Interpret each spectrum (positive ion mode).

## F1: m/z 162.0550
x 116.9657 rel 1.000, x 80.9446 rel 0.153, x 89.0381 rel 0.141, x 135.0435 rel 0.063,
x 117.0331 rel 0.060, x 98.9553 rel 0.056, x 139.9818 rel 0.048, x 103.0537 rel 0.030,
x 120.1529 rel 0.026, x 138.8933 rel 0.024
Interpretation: Ion formula probably C9H8NO2+. Much of the strong signal is not assigned to this ion. It comes off at 5.0 min.

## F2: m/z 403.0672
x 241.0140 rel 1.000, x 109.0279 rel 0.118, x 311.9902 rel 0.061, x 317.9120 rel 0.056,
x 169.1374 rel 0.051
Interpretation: Precursor loses C6H10O5 to 241.0140. Low-mass fragments fit 109.0279 C6H5O2+. Tentative formulas, best first: C14H20NaO10S+ 0.28. It comes off at 5.0 min.

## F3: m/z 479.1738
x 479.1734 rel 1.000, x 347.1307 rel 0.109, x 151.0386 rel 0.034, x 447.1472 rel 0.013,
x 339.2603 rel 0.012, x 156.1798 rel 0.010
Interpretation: Ion C18H32NaO13+, likely [M+Na]+ of C18H32O13; structure open. Estimated probability 0.72. It comes off at 5.0 min.
Annotated peaks: 479.1734 C18H32NaO13+ precursor; 447.1472 C17H28NaO12+; 347.1307 C13H24NaO9+; 151.0386 C8H7O3+

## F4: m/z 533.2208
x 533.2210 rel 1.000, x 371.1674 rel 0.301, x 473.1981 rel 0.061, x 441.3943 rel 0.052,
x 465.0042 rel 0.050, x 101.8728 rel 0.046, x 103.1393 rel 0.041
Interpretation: Ion formula probably C22H38NaO13+. Estimated probability 0.83. It comes off at 5.1 min.
Annotated peaks: 533.2210 C22H38NaO13+ precursor; 473.1981 C20H34NaO11+; 371.1674 C16H28NaO8+

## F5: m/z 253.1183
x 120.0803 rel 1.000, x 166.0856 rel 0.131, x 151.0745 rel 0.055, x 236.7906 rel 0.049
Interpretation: Tentatively H-Phe-Ser-OH, NC(Cc1ccccc1)C(=O)NC(CO)C(=O)O or a related isomer (C12H16N2O4, [M+H]+). Estimated probability 0.51. It comes off at 5.2 min.
Annotated peaks: 166.0856 C9H12NO2+; 151.0745 C9H11O2+; 120.0803 C8H10N+
Structure candidates for C12H16N2O4 [M+H]+, most likely first: 30% Ser-phe, NC(CO)C(=O)NC(Cc1ccccc1)C(=O)O; 6% H-Phe-Ser-OH, NC(Cc1ccccc1)C(=O)NC(CO)C(=O)O; 64% not listed

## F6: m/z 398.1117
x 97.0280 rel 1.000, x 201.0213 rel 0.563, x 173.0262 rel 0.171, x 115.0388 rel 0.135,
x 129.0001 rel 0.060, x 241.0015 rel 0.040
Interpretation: Ion formula probably C14H24NO10S+. Estimated probability 0.53. It comes off at 5.3 min.
Annotated peaks: 241.0015 C6H9O8S+; 201.0213 C8H9O4S+; 173.0262 C7H9O3S+; 129.0001 C5H5O2S+; 115.0388 C5H7O3+; 97.0280 C5H5O2+

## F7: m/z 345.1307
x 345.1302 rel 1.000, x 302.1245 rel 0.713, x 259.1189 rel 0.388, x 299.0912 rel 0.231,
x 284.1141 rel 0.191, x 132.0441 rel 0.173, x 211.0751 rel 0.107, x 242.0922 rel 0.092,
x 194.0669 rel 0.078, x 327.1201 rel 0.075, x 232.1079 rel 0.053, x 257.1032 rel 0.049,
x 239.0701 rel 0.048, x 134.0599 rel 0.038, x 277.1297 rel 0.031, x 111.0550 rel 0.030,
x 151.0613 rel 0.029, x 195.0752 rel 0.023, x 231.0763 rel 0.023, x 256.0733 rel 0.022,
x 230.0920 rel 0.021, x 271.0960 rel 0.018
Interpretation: Reads as calcium adduct ion (CaC11H26N2O6Na+). Estimated probability 0.56. It comes off at 5.5 min.

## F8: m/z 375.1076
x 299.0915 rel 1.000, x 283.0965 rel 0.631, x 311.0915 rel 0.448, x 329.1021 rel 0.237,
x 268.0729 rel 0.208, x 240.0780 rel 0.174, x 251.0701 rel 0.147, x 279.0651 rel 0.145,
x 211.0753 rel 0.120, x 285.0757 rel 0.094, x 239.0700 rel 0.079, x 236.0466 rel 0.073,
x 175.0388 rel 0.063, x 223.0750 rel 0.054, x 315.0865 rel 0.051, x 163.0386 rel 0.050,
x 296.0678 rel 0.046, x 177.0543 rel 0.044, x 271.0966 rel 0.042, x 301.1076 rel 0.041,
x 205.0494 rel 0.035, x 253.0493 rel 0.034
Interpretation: Ion C19H19O8+, likely [M+H]+ of C19H18O8; structure open. Estimated probability 0.86. It comes off at 5.5 min.
Annotated peaks: 311.0915 C18H15O5+; 299.0915 C17H15O5+; 285.0757 C16H13O5+; 283.0965 C17H15O4+; 279.0651 C17H11O4+; 271.0966 C16H15O4+; 268.0729 C16H12O4+•; 251.0701 C16H11O3+; 240.0780 C15H12O3+•; 239.0700 C15H11O3+; 223.0750 C15H11O2+; 211.0753 C14H11O2+; 177.0543 C10H9O3+; 175.0388 C10H7O3+; 163.0386 C9H7O3+
Structure candidates for C19H18O8 [M+H]+, most likely first: 16% COc1cc(C2Oc3c(OC)cc(C(=O)C(=O)O)cc3C2CO)ccc1O (in silico); 84% not listed

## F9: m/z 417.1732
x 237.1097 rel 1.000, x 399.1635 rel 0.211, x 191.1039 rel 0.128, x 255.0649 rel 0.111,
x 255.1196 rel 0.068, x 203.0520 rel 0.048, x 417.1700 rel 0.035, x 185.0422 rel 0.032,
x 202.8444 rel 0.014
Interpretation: Precursor loses C6H12O6 to 237.1097. Tentative formulas, best first: C17H30NaO10+ 0.78. The first would be C17H30O10 as [M+Na]+. Under C17H30NaO10+: peaks explained: 255.1196 C11H20NaO5+, 237.1097 C11H18NaO4+, 203.0520 C6H12NaO6+, 191.1039 C10H16NaO2+. It comes off at 5.6 min.

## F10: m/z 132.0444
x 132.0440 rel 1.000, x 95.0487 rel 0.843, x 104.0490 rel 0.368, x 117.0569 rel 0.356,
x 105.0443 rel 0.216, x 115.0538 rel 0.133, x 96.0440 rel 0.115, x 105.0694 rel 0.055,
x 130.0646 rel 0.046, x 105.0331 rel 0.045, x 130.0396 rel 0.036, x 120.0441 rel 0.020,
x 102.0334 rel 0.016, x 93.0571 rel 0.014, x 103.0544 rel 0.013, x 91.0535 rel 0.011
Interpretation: Ion formula probably C8H6NO+. May be an in-source fragment. It comes off at 5.7 min.

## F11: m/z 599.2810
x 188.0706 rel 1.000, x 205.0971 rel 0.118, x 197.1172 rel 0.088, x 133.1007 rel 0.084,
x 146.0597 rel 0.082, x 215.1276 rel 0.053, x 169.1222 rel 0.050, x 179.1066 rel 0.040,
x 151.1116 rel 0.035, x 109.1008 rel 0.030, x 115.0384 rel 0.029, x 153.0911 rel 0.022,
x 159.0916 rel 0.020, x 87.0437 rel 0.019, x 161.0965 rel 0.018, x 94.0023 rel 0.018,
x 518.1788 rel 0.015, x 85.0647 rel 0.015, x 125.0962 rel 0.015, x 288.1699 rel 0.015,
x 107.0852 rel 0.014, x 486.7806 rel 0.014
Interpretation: Tentative formulas, best first: C28H43N2O12+ 0.54. The first would be C28H39NO12 as [M+NH4]+. Under C28H43N2O12+: fragment formulas: 215.1276 C11H19O4+, 205.0971 C11H13N2O2+, 197.1172 C11H17O3+, 188.0706 C11H10NO2+, 179.1066 C11H15O2+, 169.1222 C10H17O2+, 146.0597 C9H8NO+, 133.1007 C10H13+. It comes off at 5.7 min.

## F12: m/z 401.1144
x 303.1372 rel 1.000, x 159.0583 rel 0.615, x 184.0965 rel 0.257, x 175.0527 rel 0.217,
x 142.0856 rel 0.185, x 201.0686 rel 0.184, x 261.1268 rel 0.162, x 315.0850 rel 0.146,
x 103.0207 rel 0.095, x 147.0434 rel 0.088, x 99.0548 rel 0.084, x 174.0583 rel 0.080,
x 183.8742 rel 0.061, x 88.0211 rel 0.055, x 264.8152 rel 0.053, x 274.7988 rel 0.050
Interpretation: Tentatively S-acetylphosphopantotheine, CC(=O)SCCNC(=O)CCNC(=O)C(O)C(C)(C)COP(=O)(O)O (C13H25N2O8PS, [M+H]+). Estimated probability 0.68. It comes off at 5.7 min.
Annotated peaks: 303.1372 C13H23N2O4S+; 261.1268 C11H21N2O3S+; 201.0686 C8H13N2O2S+; 184.0965 C9H14NO3+; 175.0527 C6H11N2O2S+; 174.0583 C7H12NO2S+; 159.0583 C6H11N2OS+; 147.0434 C9H7O2+; 142.0856 C7H12NO2+; 103.0207 C4H7OS+; 99.0548 C4H7N2O+; 88.0211 C3H6NS+
Structure candidates for C13H25N2O8PS [M+H]+, most likely first: 68% S-acetylphosphopantotheine, CC(=O)SCCNC(=O)CCNC(=O)C(O)C(C)(C)COP(=O)(O)O; 32% not listed

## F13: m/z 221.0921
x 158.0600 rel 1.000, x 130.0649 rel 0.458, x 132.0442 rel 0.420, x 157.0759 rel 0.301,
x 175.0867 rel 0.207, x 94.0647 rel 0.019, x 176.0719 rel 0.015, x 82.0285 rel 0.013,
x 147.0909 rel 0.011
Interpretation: Tentatively Oxindolylalanine, NC(CC1C(=O)Nc2ccccc21)C(=O)O (C11H12N2O3, [M+H]+). Estimated probability 0.57. It comes off at 5.8 min.
Annotated peaks: 175.0867 C10H11N2O+; 158.0600 C10H8NO+; 157.0759 C10H9N2+; 132.0442 C8H6NO+; 130.0649 C9H8N+
Structure candidates for C11H12N2O3 [M+H]+, most likely first: 57% Oxindolylalanine, NC(CC1C(=O)Nc2ccccc21)C(=O)O; 6% O=C(O)C1CC2c3ccccc3NOC2N1; 5% O=C(O)C1CC2(O)c3ccccc3NC2N1; 32% not listed

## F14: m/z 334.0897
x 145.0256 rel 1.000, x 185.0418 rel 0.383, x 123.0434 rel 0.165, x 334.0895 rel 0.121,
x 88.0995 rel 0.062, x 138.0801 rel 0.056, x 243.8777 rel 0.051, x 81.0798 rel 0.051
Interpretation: Tentatively Dhurrin, N#CC(OC1OC(CO)C(O)C(O)C1O)c1ccc(O)cc1 or a related isomer (C14H17NO7, [M+Na]+). Estimated probability 0.66. It comes off at 5.8 min.
Annotated peaks: 334.0895 C14H17NNaO7+ precursor; 185.0418 C6H10NaO5+; 145.0256 C7H6NaO2+; 123.0434 C7H7O2+
Structure candidates for C14H17NO7 [M+Na]+, most likely first: 66% Dhurrin, N#CC(OC1OC(CO)C(O)C(O)C1O)c1ccc(O)cc1; 5% p-Glucosyloxymandelonitrile, N#CC(O)c1ccc(OC2OC(CO)C(O)C(O)C2O)cc1; 3% N#CC(OC1OC(CO)C(O)C(O)C1O)c1cccc(O)c1; 26% not listed

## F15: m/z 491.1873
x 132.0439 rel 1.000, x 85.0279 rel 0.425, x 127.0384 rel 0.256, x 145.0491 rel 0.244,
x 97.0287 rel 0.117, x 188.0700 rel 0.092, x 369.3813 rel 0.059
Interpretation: Tentatively Proteacin, N#CC(OC1OC(CO)C(O)C(O)C1O)c1ccc(OC2OC(CO)C(O)C(O)C2O)cc1 or a related isomer (C20H27NO12, [M+NH4]+). Estimated probability 0.52. It comes off at 5.8 min.
Annotated peaks: 188.0700 C11H10NO2+; 145.0491 C6H9O4+; 132.0439 C8H6NO+; 127.0384 C6H7O3+; 97.0287 C5H5O2+; 85.0279 C4H5O2+
Structure candidates for C20H27NO12 [M+NH4]+, most likely first: 13% Proteacin, N#CC(OC1OC(CO)C(O)C(O)C1O)c1ccc(OC2OC(CO)C(O)C(O)C2O)cc1; 3% Dhurrin 6'-glucoside, N#CC(OC1OC(COC2OC(CO)C(O)C(O)C2O)C(O)C(O)C1O)c1ccc(O)cc1; 84% not listed

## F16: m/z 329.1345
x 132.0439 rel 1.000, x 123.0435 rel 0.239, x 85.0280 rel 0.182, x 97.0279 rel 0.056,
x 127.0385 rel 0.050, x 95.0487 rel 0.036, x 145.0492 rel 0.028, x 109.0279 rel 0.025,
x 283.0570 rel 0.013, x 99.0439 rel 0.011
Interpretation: Tentatively Dhurrin, N#CC(OC1OC(CO)C(O)C(O)C1O)c1ccc(O)cc1 or a related isomer (C14H17NO7, [M+NH4]+). Estimated probability 0.69. It comes off at 5.8 min.
Annotated peaks: 132.0439 C8H6NO+; 127.0385 C6H7O3+; 123.0435 C7H7O2+; 97.0279 C5H5O2+; 85.0280 C4H5O2+
Structure candidates for C14H17NO7 [M+NH4]+, most likely first: 69% Dhurrin, N#CC(OC1OC(CO)C(O)C(O)C1O)c1ccc(O)cc1; 31% not listed

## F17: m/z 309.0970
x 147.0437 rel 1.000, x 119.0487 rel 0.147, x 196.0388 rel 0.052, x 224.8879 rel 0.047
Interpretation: Ion C15H17O7+, likely [M+H]+ of C15H16O7; structure open. Estimated probability 0.77. It comes off at 5.8 min.
Annotated peaks: 147.0437 C9H7O2+; 119.0487 C8H7O+
Structure candidates for C15H18O8 [M+H-H2O]+, most likely first: 10% O=C(C=Cc1ccccc1O)OC1OC(CO)C(O)C(O)C1O; 4% Coumaroyl Hexoside, O=C(C=Cc1ccc(O)cc1)OC1OC(CO)C(O)C(O)C1O; 86% not listed

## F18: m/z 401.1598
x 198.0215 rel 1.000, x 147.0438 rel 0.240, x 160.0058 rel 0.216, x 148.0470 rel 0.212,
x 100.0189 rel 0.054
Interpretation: Ion formula probably C22H25O7+. This scan alone may not settle the call. Much of the strong signal is not assigned to this ion. It comes off at 5.8 min.

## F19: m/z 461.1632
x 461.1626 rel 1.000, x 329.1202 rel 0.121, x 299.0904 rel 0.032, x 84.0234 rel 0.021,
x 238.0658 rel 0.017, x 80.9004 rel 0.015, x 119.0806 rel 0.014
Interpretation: Ion formula probably C18H30NaO12+. This scan alone may not settle the call. Estimated probability 0.72. It comes off at 5.9 min.
Annotated peaks: 461.1626 C18H30NaO12+ precursor; 329.1202 C13H22NaO8+

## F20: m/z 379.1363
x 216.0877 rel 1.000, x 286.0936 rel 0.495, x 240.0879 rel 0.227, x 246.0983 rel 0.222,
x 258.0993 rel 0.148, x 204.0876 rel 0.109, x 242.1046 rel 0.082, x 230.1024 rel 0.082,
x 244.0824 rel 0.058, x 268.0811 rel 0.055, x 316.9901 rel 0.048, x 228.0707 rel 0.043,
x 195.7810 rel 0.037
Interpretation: Ion C15H19N6O6+, likely [M+H]+ of C15H18N6O6; structure open. Estimated probability 0.90. It comes off at 5.9 min.
Annotated peaks: 286.0936 C13H12N5O3+; 268.0811 C12H14NO6+; 246.0983 C11H12N5O2+; 244.0824 C11H10N5O2+; 240.0879 C12H10N5O+; 216.0877 C10H10N5O+; 204.0876 C9H10N5O+
Structure candidates for C15H18N6O6 [M+H]+, most likely first: 22% COC(=O)NC(C(=O)O)C(O)Cc1c(C)nc2n(C)c3nc[nH]c3c(=O)n12 (in silico); 78% not listed

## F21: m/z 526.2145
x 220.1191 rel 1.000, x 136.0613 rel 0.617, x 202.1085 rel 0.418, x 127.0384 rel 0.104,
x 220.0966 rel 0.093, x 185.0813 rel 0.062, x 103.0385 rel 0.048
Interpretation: Ion formula probably C22H32N5O10+. Estimated probability 0.76. It comes off at 5.9 min.
Annotated peaks: 220.1191 C10H14N5O+; 220.0966 C12H14NO3+; 202.1085 C10H12N5+; 136.0613 C5H6N5+; 127.0384 C6H7O3+; 103.0385 C4H7O3+

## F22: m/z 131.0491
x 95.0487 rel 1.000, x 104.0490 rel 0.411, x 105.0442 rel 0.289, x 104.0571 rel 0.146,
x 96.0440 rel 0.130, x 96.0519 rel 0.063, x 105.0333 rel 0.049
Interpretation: Composition C9H7O+; not identified further. Another ion of the same compound would help confirm this. It comes off at 6.1 min.

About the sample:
Sample origin: Sorghum bicolor
Acquired on: Orbitrap Fusion
Sample metadata: method: HSS T3 reversed-phase LC, positive ESI, Orbitrap Fusion; material: root; strain: accession PI29
Data set: Sorghum Root Metabolomics
Accession: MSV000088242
